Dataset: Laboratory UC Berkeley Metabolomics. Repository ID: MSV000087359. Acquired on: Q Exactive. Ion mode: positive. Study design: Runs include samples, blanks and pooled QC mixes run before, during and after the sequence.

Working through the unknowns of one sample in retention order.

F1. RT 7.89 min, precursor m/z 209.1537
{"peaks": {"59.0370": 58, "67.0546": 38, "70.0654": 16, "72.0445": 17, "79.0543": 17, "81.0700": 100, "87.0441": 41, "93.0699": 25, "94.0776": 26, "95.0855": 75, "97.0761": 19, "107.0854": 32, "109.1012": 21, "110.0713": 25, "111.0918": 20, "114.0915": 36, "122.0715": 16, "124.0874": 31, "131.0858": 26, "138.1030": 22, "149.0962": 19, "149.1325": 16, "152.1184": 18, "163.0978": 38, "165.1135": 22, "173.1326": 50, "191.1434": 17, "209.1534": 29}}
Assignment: Precursor loses H2O to 191.1434, 2 H2O to 173.1326, C2H4O2 to 149.1325. Fragments with one fitting formula: 149.1325 C11H17+, 109.1012 C8H13+, 107.0854 C8H11+, 95.0855 C7H11+, 93.0699 C7H9+, 87.0441 C4H7O2+, 81.0700 C6H9+, 79.0543 C6H7+, 67.0546 C5H7+.

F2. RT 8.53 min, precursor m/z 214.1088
{"peaks": {"80.0371": 6, "81.0448": [8, "C4H5N2+"], "91.0290": [16, "C5H3N2+"], "92.0370": 7, "93.0447": [9, "C5H5N2+"], "97.0760": [12, "C5H9N2+"], "105.0448": [6, "C6H5N2+"], "107.0604": [12, "C6H7N2+"], "120.0559": [8, "C6H6N3+ loss of C5H6N2"], "122.0714": [9, "C6H8N3+ loss of C5H4N2"], "132.0559": [46, "C7H6N3+ loss of C4H6N2"], "133.0513": [6, "C6H5N4+ loss of C5H7N"], "133.0638": [27, "C7H7N3+•"], "134.0715": [36, "C7H8N3+ loss of C4H4N2"], "135.0794": 6, "136.0873": [13, "C7H10N3+ loss of C4H2N2"], "146.0714": [13, "C8H8N3+ loss of C3H4N2"], "147.0667": [8, "C7H7N4+ loss of C4H5N"], "148.0871": [10, "C8H10N3+ loss of C3H2N2"], "159.0668": [6, "C8H7N4+ loss of C3H5N"], "173.0824": [100, "C9H9N4+ loss of C2H3N"], "174.0777": [13, "C8H8N5+ loss of C3H4"], "174.0903": [98, "C9H10N4+•"], "175.0984": [35, "C9H11N4+ loss of C2HN"], "187.0978": [16, "C10H11N4+ loss of HCN"], "188.1058": [12, "C10H12N4+•"], "200.0933": [10, "C10H10N5+ loss of CH2"], "214.1088": [42, "C11H12N5+ (precursor)"]}}
Assignment: Ion formula C11H12N5+; adduct and structure open. A better scan would help confirm this.

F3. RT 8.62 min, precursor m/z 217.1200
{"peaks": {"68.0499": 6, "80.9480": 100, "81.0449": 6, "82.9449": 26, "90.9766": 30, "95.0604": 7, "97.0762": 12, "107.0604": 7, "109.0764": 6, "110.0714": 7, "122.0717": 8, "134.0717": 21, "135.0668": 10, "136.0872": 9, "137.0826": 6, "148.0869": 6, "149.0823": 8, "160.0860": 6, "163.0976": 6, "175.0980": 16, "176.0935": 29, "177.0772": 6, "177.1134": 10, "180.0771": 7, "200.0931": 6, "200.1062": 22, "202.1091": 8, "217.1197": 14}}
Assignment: Ion formula probably C10H13N6+. A better scan would help confirm this.
